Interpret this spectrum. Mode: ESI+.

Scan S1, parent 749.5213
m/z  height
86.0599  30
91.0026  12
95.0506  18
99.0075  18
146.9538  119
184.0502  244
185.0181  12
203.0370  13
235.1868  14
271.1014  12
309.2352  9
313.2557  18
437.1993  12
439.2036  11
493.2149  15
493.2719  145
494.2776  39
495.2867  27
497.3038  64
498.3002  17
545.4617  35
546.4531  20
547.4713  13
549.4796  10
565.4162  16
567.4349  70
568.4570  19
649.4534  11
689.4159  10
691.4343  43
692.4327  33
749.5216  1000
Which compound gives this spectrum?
Low-mass fragments fit 99.0075 C4H3O3+, 86.0599 C4H8NO+. Eluted at 5.2 min.

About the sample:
Organism or sample type: Pseudo-nitzschia multistriata
Acquired on: impact HD
Preparation in this study: Cells dried and extracted with methanol; supernatants extracted by C18 solid phase extraction and eluted with methanol. UPLC Kinetex C18 column, Bruker Maxis Impact Q-TOF, ESI positive mode.
Material: cells (endometabolome)
Data set: Pseudo-nitzschia multistriata
Accession: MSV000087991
